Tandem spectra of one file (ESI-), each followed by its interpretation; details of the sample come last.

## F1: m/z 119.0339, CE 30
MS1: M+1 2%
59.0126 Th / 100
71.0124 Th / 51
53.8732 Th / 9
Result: The ion is C4H7O4-. It comes off at 463 s.
Annotated peaks: 71.0124 C3H3O2- loss of CH4O2; 59.0126 C2H3O2- loss of C2H4O2

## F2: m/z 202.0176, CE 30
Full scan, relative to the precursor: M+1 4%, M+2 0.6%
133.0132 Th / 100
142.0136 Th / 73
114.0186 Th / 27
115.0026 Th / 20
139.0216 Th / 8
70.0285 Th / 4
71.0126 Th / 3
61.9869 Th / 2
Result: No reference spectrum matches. No confident formula. Small ions: 142.0136 C5H4NO4-, 115.0026 C4H3O4-, 114.0186 C4H4NO3-. It comes off at 463 s.

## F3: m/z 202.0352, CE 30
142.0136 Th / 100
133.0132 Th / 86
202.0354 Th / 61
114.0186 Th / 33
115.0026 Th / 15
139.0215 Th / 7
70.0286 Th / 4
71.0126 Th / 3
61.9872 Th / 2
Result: Tentative composition C7H8NO6-. A better scan would help confirm this. The spectrum may be mixed. It comes off at 464 s.
Annotated peaks: 202.0354 precursor; 142.0136 C5H4NO4- loss of C2H4O2; 133.0132 C4H5O5- loss of C3H3NO; 115.0026 C4H3O4- loss of C3H5NO2; 114.0186 C4H4NO3- loss of C3H4O3

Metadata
Organism: Arabidopsis thaliana
Mass spectrometer: Thermo Q Exactive HF hybrid Orbitrap
Method: HILIC amide, negative mode
Material: plant tissue
Dataset: Arabidopsis Nit1 knockout metabolomics
Accession: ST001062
